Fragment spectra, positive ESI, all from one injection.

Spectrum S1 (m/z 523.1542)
big peaks [> 40 %]: 360.0989,361.1046 | mid-size peaks [10–40 %]: 290.1087,315.1021 [C21H15O3+],317.0795,333.1099,359.0919 [C22H15O5+] | small peaks [≤ 10 %]: 151.0756 [C9H11O2+],316.1036,331.0872,343.0988 [C19H19O4S+],348.0981,359.9019,362.1173 [C25H16NO2+]
What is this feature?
Tentative composition C27H27N2O7S+. A better scan would help confirm this. (p = 0.73). Retention time: 13.0 min.
Structure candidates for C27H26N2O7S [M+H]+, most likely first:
  COc1ccc(-c2c(C(C)=O)c(-c3ccccc3)n(C3OC(CO)C(O)C(O)C3O)c(=S)c2C#N)cc1 (24%)
  not listed (76%)

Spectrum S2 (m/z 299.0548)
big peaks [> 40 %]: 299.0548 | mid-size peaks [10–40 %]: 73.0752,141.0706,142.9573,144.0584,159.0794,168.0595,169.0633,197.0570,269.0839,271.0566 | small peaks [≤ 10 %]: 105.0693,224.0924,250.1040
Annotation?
The ion is C16H11O6+. Retention time: 12.6 min.

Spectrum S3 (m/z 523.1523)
big peaks [> 40 %]: 360.0999 [C25H14NO2+],361.1056 | mid-size peaks [10–40 %]: 101.0232 [C4H5O3+],136.1212,279.0790,315.1075 [C21H17NS+•],331.0620 [C17H15O5S+],332.1063 [C24H14NO+],333.1162 [C18H21O4S+],346.0829,347.1108,359.0925,362.1078,480.8117
What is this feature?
C27H27N2O7S+; most likely C27H26N2O7S as [M+H]+. No structure assigned. (p = 0.75). Retention time: 13.0 min.
Structure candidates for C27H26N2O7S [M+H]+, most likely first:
  COc1ccc(-c2c(C(C)=O)c(-c3ccccc3)n(C3OC(CO)C(O)C(O)C3O)c(=S)c2C#N)cc1 (38%)
  not listed (62%)

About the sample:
MS platform: Bruker Daltonics maXis series
Run details: run type: pooled QC; method: concentrated injection, positive mode
Project: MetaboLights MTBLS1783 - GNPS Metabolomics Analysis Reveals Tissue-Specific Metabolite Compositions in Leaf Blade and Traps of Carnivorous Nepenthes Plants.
